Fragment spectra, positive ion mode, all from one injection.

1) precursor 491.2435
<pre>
mz 135.0444 intensity 100 C8H7O2+
mz 151.0393 intensity 33 C8H7O3+
mz 137.0600 intensity 25 C8H9O2+
mz 491.2437 intensity 25 C30H35O6+ (precursor)
mz 355.1182 intensity 22 C20H19O6+ (loss of C10H16)
mz 81.0707 intensity 19 C6H9+
mz 173.0601 intensity 13 C11H9O2+
mz 149.0236 intensity 12 C8H5O3+
mz 95.0862 intensity 9 C7H11+
mz 337.1077 intensity 9 C20H17O5+ (loss of C10H18O)
mz 203.0705 intensity 8 C12H11O3+
mz 473.2317 intensity 8
mz 79.0550 intensity 8 C6H7+
mz 319.0964 intensity 7 C20H15O4+ (loss of C10H20O2)
mz 69.0707 intensity 7 C5H9+
mz 93.0706 intensity 7 C7H9+
mz 165.0554 intensity 6 C9H9O3+
mz 187.0757 intensity 6 C12H11O2+
mz 145.0651 intensity 6 C10H9O+
mz 67.0551 intensity 6 C5H7+
mz 135.1171 intensity 5 C10H15+
mz 107.0861 intensity 5 C8H11+
</pre>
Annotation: Best ion formula, uncertain: C30H35O6+. Confidence 0.78. Collision energy 27.5.

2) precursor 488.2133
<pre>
mz 210.1857 intensity 100 C13H24NO+
mz 240.1957 intensity 81 C14H26NO2+
mz 195.1017 intensity 70 C11H15O3+
mz 81.0343 intensity 35 C5H5O+
mz 81.0707 intensity 33 C6H9+
mz 192.0784 intensity 32 C11H12O3+•
mz 85.0289 intensity 30 C4H5O2+
mz 163.0756 intensity 30 C10H11O2+
mz 98.0606 intensity 29 C5H8NO+
mz 107.0496 intensity 25 C7H7O+
mz 93.0706 intensity 23 C7H9+
mz 127.0393 intensity 22 C6H7O3+
mz 97.0290 intensity 22 C5H5O2+
mz 167.0708 intensity 22 C9H11O3+
mz 70.0659 intensity 19 C4H8N+
mz 154.1228 intensity 18 C9H16NO+
mz 177.0548 intensity 18 C10H9O3+
mz 69.0343 intensity 17 C4H5O+
mz 105.0704 intensity 17 C8H9+
mz 57.0707 intensity 17 C4H9+
mz 79.0549 intensity 16 C6H7+
mz 123.1171 intensity 16 C9H15+
</pre>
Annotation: Best ion formula, uncertain: C22H34NO11+. Confidence 0.59. Collision energy 27.5.

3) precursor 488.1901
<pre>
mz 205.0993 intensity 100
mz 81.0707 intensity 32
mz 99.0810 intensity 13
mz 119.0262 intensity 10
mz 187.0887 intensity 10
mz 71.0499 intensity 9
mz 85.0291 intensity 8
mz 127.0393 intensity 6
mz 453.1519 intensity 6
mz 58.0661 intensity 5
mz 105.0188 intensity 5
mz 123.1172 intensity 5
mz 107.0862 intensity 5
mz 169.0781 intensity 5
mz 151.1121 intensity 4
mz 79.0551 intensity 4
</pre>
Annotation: Small ions: 127.0393 C6H7O3+, 99.0810 C6H11O+, 85.0291 C4H5O2+. Collision energy 27.5.

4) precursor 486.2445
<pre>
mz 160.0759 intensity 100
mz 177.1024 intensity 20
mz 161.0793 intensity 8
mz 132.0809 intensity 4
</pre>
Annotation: Formula candidates: C22H36N3O9+ (92% of fragment height). Top candidate: [M+H]+ of C22H35N3O9. Assuming C22H36N3O9+: assigned ions: 177.1024 C10H13N2O+, 160.0759 C10H10NO+, 132.0809 C9H10N+. Collision energy 27.5.

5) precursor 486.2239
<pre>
mz 134.0602 intensity 100 C8H8NO+
mz 324.1708 intensity 43 C19H22N3O2+ (loss of C6H10O5)
mz 160.0759 intensity 18 C10H10NO+
mz 106.0656 intensity 8 C7H8N+
mz 116.0498 intensity 6 C8H6N+
mz 91.0549 intensity 4 C7H7+
</pre>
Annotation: Best ion formula, uncertain: C25H32N3O7+. Confidence 0.68. Collision energy 27.5.

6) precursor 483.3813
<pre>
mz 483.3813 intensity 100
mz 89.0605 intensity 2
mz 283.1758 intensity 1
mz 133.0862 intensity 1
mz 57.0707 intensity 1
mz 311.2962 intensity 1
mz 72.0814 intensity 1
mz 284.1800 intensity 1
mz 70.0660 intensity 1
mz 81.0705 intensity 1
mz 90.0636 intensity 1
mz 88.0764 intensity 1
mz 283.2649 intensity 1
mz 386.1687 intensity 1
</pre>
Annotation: Small ions: 133.0862 C6H13O3+, 88.0764 C4H10NO+, 81.0705 C6H9+, 72.0814 C4H10N+. Commonly read as 133.0862 (polyethylene glycol unit), though other structures fit. Collision energy 27.5.

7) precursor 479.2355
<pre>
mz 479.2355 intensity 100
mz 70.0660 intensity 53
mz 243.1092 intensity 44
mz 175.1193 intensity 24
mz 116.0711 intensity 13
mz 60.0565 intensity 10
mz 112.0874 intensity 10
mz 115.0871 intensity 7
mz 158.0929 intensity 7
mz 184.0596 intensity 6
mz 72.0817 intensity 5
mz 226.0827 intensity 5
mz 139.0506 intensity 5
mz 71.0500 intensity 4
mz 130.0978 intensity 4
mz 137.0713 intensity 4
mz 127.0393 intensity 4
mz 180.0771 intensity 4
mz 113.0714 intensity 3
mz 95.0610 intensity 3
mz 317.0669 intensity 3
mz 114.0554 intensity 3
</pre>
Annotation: Small ions: 158.0929 C6H12N3O2+, 139.0506 C6H7N2O2+, 137.0713 C7H9N2O+, 130.0978 C5H12N3O+, 127.0393 C6H7O3+, 116.0711 C5H10NO2+, 115.0871 C5H11N2O+, 114.0554 C5H8NO2+, 113.0714 C5H9N2O+, 112.0874 C5H10N3+, 95.0610 C5H7N2+. Collision energy 27.5.

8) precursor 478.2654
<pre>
mz 316.2122 intensity 100 C16H30NO5+ (loss of C6H10O5)
mz 195.1019 intensity 34 C11H15O3+
mz 298.2016 intensity 29 C16H28NO4+ (loss of C6H12O6)
mz 70.0660 intensity 27 C4H8N+
mz 280.1912 intensity 25 C16H26NO3+ (loss of C6H14O7)
mz 97.0654 intensity 24 C6H9O+
mz 107.0861 intensity 17 C8H11+
mz 79.0551 intensity 16 C6H7+
mz 91.0549 intensity 15 C7H7+
mz 105.0704 intensity 15 C8H9+
mz 147.1170 intensity 15 C11H15+
mz 107.0497 intensity 12 C7H7O+
mz 81.0707 intensity 12 C6H9+
mz 93.0705 intensity 12 C7H9+
mz 88.0764 intensity 12 C4H10NO+
mz 67.0551 intensity 8 C5H7+
mz 119.0860 intensity 8 C9H11+
mz 85.0292 intensity 7 C4H5O2+
mz 133.1014 intensity 7 C10H13+
mz 175.1122 intensity 7 C12H15O+
mz 262.1810 intensity 6 C16H24NO2+
mz 57.0345 intensity 6 C3H5O+
</pre>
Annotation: C22H40NO10+; most likely C22H39NO10 as [M+H]+. No structure assigned. Confidence 0.88. Collision energy 27.5.

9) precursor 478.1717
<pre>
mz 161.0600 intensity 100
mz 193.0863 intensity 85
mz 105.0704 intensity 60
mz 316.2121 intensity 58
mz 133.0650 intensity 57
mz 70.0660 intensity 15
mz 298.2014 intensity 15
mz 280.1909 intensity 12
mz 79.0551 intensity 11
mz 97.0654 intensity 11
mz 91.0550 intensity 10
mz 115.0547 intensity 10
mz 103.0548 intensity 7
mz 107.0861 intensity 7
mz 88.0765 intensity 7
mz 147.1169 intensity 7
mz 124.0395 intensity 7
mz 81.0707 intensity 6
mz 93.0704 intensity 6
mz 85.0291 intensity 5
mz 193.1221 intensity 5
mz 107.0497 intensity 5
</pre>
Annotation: Small ions: 147.1169 C11H15+, 124.0395 C6H6NO2+, 115.0547 C9H7+, 107.0861 C8H11+, 105.0704 C8H9+, 103.0548 C8H7+, 97.0654 C6H9O+, 93.0704 C7H9+, 91.0550 C7H7+, 88.0765 C4H10NO+, 85.0291 C4H5O2+. Formula candidates: C24H32NO5S2+ (89% of fragment height). Collision energy 27.5.

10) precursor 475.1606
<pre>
mz 347.0764 intensity 100 C17H15O8+ (loss of C7H12O2)
mz 69.0707 intensity 60 C5H9+
mz 475.1613 intensity 32 C24H27O10+ (precursor)
mz 332.0522 intensity 26
mz 129.0913 intensity 25 C7H13O2+
mz 345.0603 intensity 23 C17H13O8+ (loss of C7H14O2)
mz 85.0655 intensity 20 C5H9O+
mz 59.0500 intensity 16 C3H7O+
mz 183.0290 intensity 14 C8H7O5+
mz 97.0654 intensity 11 C6H9O+
mz 301.0349 intensity 6 C15H9O7+ (loss of C9H18O3)
mz 79.0551 intensity 6 C6H7+
mz 315.0506 intensity 5 C16H11O7+ (loss of C8H16O3)
mz 151.0390 intensity 4 C8H7O3+
mz 87.0447 intensity 4 C4H7O2+
mz 101.0967 intensity 4 C6H13O+
</pre>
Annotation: C24H27O10+; most likely C24H26O10 as [M+H]+. No structure assigned. Confidence 0.87. Collision energy 27.5.

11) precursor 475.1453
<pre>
mz 259.0604 intensity 100 C14H11O5+
mz 247.0604 intensity 95 C13H11O5+
mz 289.0709 intensity 90
mz 325.0976 intensity 77
mz 301.0712 intensity 67
mz 391.1030 intensity 58 C19H19O9+ (loss of CH8O4)
mz 313.0688 intensity 58
mz 205.0499 intensity 52 C11H9O4+
mz 343.0811 intensity 49 C18H15O7+ (loss of C2H12O6)
mz 271.0603 intensity 43
mz 193.0498 intensity 40 C10H9O4+
mz 439.1243 intensity 40 C20H23O11+ (loss of 2 H2O)
mz 361.0923 intensity 40 C18H17O8+ (loss of C2H10O5)
mz 277.0711 intensity 39 C14H13O6+ (loss of C6H14O7)
mz 421.1127 intensity 36 C20H21O10+ (loss of 3 H2O)
mz 223.0602 intensity 35 C11H11O5+
mz 379.1025 intensity 35 C18H19O9+ (loss of C2H8O4)
mz 373.0922 intensity 35 C19H17O8+ (loss of CH10O5)
mz 403.1027 intensity 34 C20H19O9+ (loss of H8O4)
mz 307.0833 intensity 33
mz 217.0500 intensity 32 C12H9O4+
mz 85.0292 intensity 28 C4H5O2+
</pre>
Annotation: [M+H]+ of C20H26O13; a weak lead is CC(=O)c1c(O)c(C2OC(CO)C(O)C(O)C2O)c(O)c2c1OC1(C2)OC(CO)C(O)C1O or something close to it. Confidence 0.51. Collision energy 27.5.
Candidates, with the chance of each: 0.29 CC(=O)c1c(O)c(C2OC(CO)C(O)C(O)C2O)c(O)c2c1OC1(C2)OC(CO)C(O)C1O as [M+H]+ | 0.17 CC(=O)c1c(O)c(C2OC(CO)C(O)C(O)C2O)c(O)c(C2OC(CO)C(O)C(O)C2O)c1O as [M+H-H2O]+ | 0.54 none of these

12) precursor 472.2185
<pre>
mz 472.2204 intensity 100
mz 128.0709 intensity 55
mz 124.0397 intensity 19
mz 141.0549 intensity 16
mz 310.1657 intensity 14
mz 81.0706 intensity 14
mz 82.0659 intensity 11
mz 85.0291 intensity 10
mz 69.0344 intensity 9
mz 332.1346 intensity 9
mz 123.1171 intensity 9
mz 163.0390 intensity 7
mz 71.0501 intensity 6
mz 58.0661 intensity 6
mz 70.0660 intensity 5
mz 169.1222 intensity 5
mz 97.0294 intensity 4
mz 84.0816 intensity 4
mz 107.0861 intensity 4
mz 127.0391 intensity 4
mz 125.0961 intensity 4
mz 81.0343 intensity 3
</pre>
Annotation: Losses from the precursor: C6H10O5 to 310.1657. Formula candidates: C22H34NO10+ (76% of fragment height). Assuming C22H34NO10+: assigned ions: 332.1346 C14H22NO8+, 310.1657 C16H24NO5+, 169.1222 C10H17O2+, 163.0390 C9H7O3+, 141.0549 C7H9O3+, 127.0391 C6H7O3+, 125.0961 C8H13O+, 123.1171 C9H15+, 107.0861 C8H11+, 97.0294 C5H5O2+, 85.0291 C4H5O2+, 81.0706 C6H9+, 81.0343 C5H5O+, 71.0501 C4H7O+, 69.0344 C4H5O+. Collision energy 27.5.

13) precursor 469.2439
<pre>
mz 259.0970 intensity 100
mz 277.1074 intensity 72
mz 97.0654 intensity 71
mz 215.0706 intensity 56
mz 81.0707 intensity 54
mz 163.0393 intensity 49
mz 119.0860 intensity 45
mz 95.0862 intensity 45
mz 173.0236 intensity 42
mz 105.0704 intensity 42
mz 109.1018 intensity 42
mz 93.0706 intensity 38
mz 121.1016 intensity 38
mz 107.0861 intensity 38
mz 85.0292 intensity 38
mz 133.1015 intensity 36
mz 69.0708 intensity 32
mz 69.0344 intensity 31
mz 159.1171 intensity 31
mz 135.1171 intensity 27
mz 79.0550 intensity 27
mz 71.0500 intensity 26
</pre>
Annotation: Formula candidates: C24H37O9+ (79% of fragment height). Assuming C24H37O9+: assigned ions: 277.1074 C15H17O5+, 215.0706 C13H11O3+, 163.0393 C9H7O3+, 159.1171 C12H15+, 135.1171 C10H15+, 133.1015 C10H13+, 121.1016 C9H13+, 119.0860 C9H11+, 109.1018 C8H13+, 107.0861 C8H11+, 105.0704 C8H9+, 97.0654 C6H9O+, 95.0862 C7H11+, 93.0706 C7H9+, 85.0292 C4H5O2+, 81.0707 C6H9+, 79.0550 C6H7+, 71.0500 C4H7O+, 69.0708 C5H9+, 69.0344 C4H5O+. Collision energy 27.5.

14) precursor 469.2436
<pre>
mz 259.0969 intensity 100
mz 81.0707 intensity 98 C6H9+
mz 95.0862 intensity 82 C7H11+
mz 119.0859 intensity 78 C9H11+
mz 97.0654 intensity 77 C6H9O+
mz 105.0704 intensity 75 C8H9+
mz 85.0292 intensity 75 C4H5O2+
mz 109.1016 intensity 73 C8H13+
mz 277.1075 intensity 72 C15H17O5+ (loss of C9H20O4)
mz 69.0343 intensity 68 C4H5O+
mz 107.0860 intensity 64 C8H11+
mz 93.0704 intensity 63 C7H9+
mz 215.0707 intensity 59 C13H11O3+
mz 133.1015 intensity 55 C10H13+
mz 163.0391 intensity 54 C9H7O3+
mz 145.1014 intensity 54 C11H13+
mz 147.1170 intensity 53 C11H15+
mz 121.1015 intensity 52 C9H13+
mz 203.1798 intensity 52 C15H23+
mz 159.1171 intensity 52 C12H15+
mz 69.0707 intensity 49 C5H9+
mz 67.0552 intensity 47 C5H7+
</pre>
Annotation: C24H37O9+; most likely C24H36O9 as [M+H]+. No structure assigned. Confidence 0.79. Collision energy 27.5.

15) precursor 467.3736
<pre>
mz 467.3737 intensity 100 C28H51O5+ (precursor)
mz 67.0551 intensity 90 C5H7+
mz 109.1016 intensity 70 C8H13+
mz 57.0708 intensity 35 C4H9+
mz 71.0864 intensity 25 C5H11+
mz 81.0706 intensity 23 C6H9+
mz 95.0862 intensity 23 C7H11+
mz 173.1176 intensity 20 C9H17O3+
mz 83.0863 intensity 13 C6H11+
mz 85.1019 intensity 11 C6H13+
mz 313.2738 intensity 10 C19H37O3+ (loss of C9H14O2)
mz 69.0707 intensity 9 C5H9+
mz 239.2371 intensity 9 C16H31O+
mz 55.0551 intensity 8 C4H7+
mz 119.0859 intensity 5 C9H11+
mz 91.0548 intensity 5 C7H7+
mz 123.1171 intensity 4 C9H15+
mz 97.1019 intensity 4 C7H13+
mz 98.9849 intensity 4
mz 155.1073 intensity 4 C9H15O2+
</pre>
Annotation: Best ion formula, uncertain: C28H51O5+. Confidence 0.81. Collision energy 27.5.

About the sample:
Study organism: Zanthoxylum armatum
Acquired on: Q Exactive
Study: Reference metabolome of Zanthoxylum armatum, several tissues, redundant spectra removed
